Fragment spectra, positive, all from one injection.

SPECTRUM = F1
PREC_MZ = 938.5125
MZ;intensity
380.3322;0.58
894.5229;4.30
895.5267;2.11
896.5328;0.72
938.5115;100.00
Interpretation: Ion formula probably C45H78NO19+. What was isolated is the M+2 isotope of that ion. Observed at 282 s.

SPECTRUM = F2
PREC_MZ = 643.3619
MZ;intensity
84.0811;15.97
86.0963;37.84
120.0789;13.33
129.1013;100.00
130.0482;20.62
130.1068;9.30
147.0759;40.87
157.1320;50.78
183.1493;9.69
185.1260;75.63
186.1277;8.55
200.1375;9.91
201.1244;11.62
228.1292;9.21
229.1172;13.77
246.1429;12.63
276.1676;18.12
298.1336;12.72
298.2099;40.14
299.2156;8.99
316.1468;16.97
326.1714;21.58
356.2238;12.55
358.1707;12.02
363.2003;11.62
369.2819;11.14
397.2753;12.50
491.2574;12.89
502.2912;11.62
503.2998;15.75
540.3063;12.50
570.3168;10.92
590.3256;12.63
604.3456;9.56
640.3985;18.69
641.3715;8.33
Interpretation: By mass alone: 147.0759 C5H11N2O3+, 86.0963 C5H12N+, 84.0811 C5H10N+. Possible markers: 86.0963 (leucine or isoleucine immonium), 84.0811 (lysine or pipecolate immonium). Observed at 257 s.

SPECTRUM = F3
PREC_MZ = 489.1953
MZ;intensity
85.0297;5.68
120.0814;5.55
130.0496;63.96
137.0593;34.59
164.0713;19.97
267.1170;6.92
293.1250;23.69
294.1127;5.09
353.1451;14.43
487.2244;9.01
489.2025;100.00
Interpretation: By mass alone: 130.0496 C5H8NO3+, 120.0814 C8H10N+. Observed at 271 s.

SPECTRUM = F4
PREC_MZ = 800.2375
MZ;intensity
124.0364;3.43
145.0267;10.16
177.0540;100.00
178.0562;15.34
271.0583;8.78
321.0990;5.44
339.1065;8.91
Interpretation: Ion formula probably C38H42NO18+. Observed at 241 s.
Assigned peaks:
339.1065: C16H19O8+
177.0540: C10H9O3+

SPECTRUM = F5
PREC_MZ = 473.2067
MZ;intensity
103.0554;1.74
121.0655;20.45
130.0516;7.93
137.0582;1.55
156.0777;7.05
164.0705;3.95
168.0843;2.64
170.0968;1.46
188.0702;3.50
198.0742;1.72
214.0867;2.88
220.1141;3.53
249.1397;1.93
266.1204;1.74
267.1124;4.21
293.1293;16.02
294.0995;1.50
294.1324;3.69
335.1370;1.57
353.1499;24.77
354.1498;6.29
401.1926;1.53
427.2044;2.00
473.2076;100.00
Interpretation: By mass alone: 170.0968 C12H12N+, 121.0655 C8H9O+. Observed at 285 s.

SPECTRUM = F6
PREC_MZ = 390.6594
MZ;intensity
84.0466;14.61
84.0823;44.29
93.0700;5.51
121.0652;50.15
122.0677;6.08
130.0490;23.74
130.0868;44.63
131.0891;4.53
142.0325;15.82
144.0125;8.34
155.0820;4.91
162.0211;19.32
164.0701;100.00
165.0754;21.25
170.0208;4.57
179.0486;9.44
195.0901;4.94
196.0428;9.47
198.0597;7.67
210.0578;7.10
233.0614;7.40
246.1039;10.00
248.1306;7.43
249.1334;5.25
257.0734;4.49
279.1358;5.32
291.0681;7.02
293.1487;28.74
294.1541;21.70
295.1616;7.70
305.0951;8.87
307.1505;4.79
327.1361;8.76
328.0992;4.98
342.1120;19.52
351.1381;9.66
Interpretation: By mass alone: 130.0868 C6H12NO2+, 121.0652 C8H9O+, 93.0700 C7H9+. Observed at 235 s.

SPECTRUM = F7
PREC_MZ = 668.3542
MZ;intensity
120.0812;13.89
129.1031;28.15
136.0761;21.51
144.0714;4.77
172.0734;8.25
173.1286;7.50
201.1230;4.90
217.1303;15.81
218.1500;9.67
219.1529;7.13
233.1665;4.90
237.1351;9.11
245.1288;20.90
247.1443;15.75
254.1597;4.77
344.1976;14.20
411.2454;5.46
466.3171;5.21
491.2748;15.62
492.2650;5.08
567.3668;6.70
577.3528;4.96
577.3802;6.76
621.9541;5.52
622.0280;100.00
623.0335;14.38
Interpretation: By mass alone: 173.1286 C8H17N2O2+, 136.0761 C8H10NO+, 120.0812 C8H10N+. Possible markers: 136.0761 (tyrosine immonium). Observed at 286 s.

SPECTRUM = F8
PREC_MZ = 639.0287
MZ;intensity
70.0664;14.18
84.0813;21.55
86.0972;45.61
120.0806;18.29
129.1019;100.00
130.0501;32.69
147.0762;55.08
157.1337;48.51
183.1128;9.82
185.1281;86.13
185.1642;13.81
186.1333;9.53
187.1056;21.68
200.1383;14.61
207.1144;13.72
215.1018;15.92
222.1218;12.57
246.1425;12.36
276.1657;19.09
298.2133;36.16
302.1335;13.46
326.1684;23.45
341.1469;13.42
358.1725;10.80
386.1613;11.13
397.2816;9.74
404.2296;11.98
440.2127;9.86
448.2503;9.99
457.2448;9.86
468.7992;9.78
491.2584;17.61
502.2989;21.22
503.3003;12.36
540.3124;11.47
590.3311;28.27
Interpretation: By mass alone: 157.1337 C8H17N2O+, 147.0762 C5H11N2O3+, 130.0501 C5H8NO3+, 120.0806 C8H10N+, 86.0972 C5H12N+, 84.0813 C5H10N+. Possible markers: 120.0806 (phenylalanine immonium), 86.0972 (leucine or isoleucine immonium), 84.0813 (lysine or pipecolate immonium). Observed at 251 s.

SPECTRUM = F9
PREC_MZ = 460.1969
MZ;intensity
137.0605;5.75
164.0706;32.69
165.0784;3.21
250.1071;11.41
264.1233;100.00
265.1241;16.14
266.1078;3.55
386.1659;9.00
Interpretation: Ion formula probably C25H26N5O4+. A better scan would help confirm this. Observed at 293 s.
Assigned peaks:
250.1071: C13H16NO4+
164.0706: C9H10NO2+
137.0605: C8H9O2+
Possible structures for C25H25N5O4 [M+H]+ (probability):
CC1NC(=O)C(CC2(O)c3ccccc3N3C(=O)C(C)(C)NC32)n2c1nc1ccccc1c2=O: 0.10
CCC1NC2N(C1=O)c1ccccc1C2(O)CC1C(=O)NC(C)c2nc3ccccc3c(=O)n21 (in silico): 0.03
other: 0.87

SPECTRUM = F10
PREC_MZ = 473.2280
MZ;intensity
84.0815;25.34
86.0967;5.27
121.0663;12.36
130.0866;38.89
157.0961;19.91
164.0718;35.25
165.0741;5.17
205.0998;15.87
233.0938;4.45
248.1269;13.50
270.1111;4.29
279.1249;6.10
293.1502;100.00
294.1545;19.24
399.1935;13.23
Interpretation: By mass alone: 130.0866 C6H12NO2+, 86.0967 C5H12N+, 84.0815 C5H10N+. Possible markers: 84.0815 (lysine or pipecolate immonium). Observed at 244 s.

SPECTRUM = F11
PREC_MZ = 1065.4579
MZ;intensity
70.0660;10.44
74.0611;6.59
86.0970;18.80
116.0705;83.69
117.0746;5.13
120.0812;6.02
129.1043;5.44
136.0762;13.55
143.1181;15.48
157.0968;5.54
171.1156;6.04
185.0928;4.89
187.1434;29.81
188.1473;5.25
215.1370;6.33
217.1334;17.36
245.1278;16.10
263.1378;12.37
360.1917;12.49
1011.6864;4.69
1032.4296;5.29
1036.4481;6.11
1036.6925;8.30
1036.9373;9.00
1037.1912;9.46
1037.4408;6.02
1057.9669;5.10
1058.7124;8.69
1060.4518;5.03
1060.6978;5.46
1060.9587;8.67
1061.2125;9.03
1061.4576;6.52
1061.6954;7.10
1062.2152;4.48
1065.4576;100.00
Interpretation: By mass alone: 143.1181 C7H15N2O+, 136.0762 C8H10NO+, 120.0812 C8H10N+, 116.0705 C5H10NO2+, 86.0970 C5H12N+. Possible markers: 136.0762 (tyrosine immonium), 86.0970 (leucine or isoleucine immonium). Observed at 297 s.

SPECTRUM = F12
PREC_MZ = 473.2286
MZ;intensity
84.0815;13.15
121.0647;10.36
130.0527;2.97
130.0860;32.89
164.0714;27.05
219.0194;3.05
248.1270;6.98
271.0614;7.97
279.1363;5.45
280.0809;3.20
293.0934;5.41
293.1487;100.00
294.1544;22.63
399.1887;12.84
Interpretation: By mass alone: 121.0647 C8H9O+, 84.0815 C5H10N+. Observed at 279 s.

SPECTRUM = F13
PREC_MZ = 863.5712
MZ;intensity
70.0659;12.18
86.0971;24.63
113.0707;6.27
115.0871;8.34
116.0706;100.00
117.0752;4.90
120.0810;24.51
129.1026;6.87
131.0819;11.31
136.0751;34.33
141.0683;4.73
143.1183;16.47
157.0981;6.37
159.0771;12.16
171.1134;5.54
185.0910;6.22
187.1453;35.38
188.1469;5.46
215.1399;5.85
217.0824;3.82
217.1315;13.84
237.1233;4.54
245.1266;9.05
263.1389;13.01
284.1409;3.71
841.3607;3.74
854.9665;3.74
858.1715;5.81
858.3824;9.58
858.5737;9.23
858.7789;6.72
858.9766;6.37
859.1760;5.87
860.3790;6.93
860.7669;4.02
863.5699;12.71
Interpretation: By mass alone: 143.1183 C7H15N2O+, 131.0819 C5H11N2O2+, 129.1026 C6H13N2O+, 120.0810 C8H10N+, 116.0706 C5H10NO2+, 115.0871 C5H11N2O+, 113.0707 C5H9N2O+, 86.0971 C5H12N+, 70.0659 C4H8N+. Possible markers: 120.0810 (phenylalanine immonium), 86.0971 (leucine or isoleucine immonium). Observed at 292 s.

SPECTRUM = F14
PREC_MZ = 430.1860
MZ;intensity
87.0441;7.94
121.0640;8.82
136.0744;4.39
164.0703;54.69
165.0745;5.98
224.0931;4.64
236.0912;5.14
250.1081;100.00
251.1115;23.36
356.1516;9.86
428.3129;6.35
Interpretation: Ion formula probably C23H28NO7+. Likely class: Benzene and substituted derivatives. Observed at 279 s.
Assigned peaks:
250.1081: C13H16NO4+
236.0912: C12H14NO4+
164.0703: C9H10NO2+
121.0640: C8H9O+
87.0441: C4H7O2+

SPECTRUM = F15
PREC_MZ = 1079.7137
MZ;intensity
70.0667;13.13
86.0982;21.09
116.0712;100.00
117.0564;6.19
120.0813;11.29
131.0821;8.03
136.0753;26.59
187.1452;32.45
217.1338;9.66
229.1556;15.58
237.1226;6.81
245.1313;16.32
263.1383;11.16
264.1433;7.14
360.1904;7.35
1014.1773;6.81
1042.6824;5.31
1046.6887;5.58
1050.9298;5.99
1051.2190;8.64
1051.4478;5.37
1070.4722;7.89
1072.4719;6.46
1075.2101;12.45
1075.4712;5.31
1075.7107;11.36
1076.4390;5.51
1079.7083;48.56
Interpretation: By mass alone: 120.0813 C8H10N+, 116.0712 C5H10NO2+. Observed at 292 s.

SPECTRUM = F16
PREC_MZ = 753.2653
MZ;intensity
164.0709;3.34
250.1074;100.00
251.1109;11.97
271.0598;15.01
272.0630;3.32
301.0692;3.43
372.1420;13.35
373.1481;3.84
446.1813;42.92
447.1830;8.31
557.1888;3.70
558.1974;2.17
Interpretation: Formula candidates: C27H46N4NaO19+ 0.22. Observed at 245 s.

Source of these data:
Source given for the study: food metagenome
Instrument: maXis
Study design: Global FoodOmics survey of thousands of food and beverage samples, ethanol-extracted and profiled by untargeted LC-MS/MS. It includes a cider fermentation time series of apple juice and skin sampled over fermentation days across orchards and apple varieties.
Material: food
Method: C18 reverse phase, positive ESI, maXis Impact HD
Extract: ethanol-water
Project: GFOP - Food - Plate1-26;28
MassIVE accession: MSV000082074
